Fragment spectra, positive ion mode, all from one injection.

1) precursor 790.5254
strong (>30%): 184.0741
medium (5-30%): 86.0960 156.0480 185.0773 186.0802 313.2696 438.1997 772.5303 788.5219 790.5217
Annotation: [M+H]+ of C41H76NO11P; a weak lead is CCCCCCCCCCCCCCCC(=O)OCC(COP(=O)(O)OCCN)OC(=O)CCCC=CCC1C(O)CC(O)C1C=CC(O)CCCCC or something close to it. A better scan would help confirm this. (p = 0.53). Retention 8.3 min.
Structure candidates for C41H76NO11P [M+H]+, most likely first: CCCCCCCCCCCCCCCC(=O)OCC(COP(=O)(O)OCCN)OC(=O)CCCC=CCC1C(O)CC(O)C1C=CC(O)CCCCC 0.11; none of these 0.89
Peak formulas, by exact mass: m/z 790.5217 precursor; m/z 86.0960 C5H12N+

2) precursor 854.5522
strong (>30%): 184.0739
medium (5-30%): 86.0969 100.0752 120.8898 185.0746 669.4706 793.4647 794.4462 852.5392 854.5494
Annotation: Ion C46H81NO11P+, likely [M+H]+ of C46H80NO11P; structure open. Likely class: Glycerophospholipids. (p = 0.82). Retention 8.7 min.
Peak formulas, by exact mass: m/z 854.5494 precursor; m/z 100.0752 C5H10NO+; m/z 86.0969 C5H12N+

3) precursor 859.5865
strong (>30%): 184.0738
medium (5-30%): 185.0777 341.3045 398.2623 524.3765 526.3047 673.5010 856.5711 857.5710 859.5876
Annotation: Tentative composition C46H85NO11P+. What was isolated is the M+1 isotope of that ion. (p = 0.75). Retention 8.8 min.

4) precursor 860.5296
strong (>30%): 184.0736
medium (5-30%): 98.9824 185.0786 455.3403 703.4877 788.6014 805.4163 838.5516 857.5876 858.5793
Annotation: Tentative composition C44H79NO13P+. A better scan would help confirm this. (p = 0.76). Retention 8.5 min.
Peak formulas, by exact mass: m/z 703.4877 C38H72O9P+

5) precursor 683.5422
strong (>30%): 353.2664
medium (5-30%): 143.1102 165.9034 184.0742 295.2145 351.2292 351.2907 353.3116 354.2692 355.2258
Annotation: The ion is C38H76NaO8+. A better scan would help confirm this. (p = 0.93). Retention 8.5 min.
Peak formulas, by exact mass: m/z 353.2664 C19H38NaO4+; m/z 351.2907 C22H39O3+

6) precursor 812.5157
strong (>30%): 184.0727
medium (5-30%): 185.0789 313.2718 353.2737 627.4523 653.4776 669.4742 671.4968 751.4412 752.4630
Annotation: Tentative composition C45H76NNaO8P+. Another ion of the same compound would help confirm this. (p = 0.60). Retention 8.5 min.
Peak formulas, by exact mass: m/z 752.4630 C42H68NNaO7P+ (C3H8O lost); m/z 313.2718 C19H37O3+

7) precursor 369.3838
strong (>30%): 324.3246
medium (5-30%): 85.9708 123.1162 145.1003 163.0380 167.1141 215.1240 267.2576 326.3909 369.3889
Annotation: Tentative composition C23H49N2O+. Retention 8.5 min.

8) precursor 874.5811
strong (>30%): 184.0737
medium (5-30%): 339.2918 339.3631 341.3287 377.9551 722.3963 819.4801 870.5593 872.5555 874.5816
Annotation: Tentative composition C46H85NO12P+. (p = 0.57). Retention 8.8 min.
Peak formulas, by exact mass: m/z 874.5816 precursor; m/z 339.3631 C23H47O+

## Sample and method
Source: Mus musculus
Acquired on: maXis
Sample: health: healthy; genotype: specific pathogen free; extract: ethanol-water (9:1); method: extraction ethanol-water (9:1); C18 positive ESI; sex: female
Study: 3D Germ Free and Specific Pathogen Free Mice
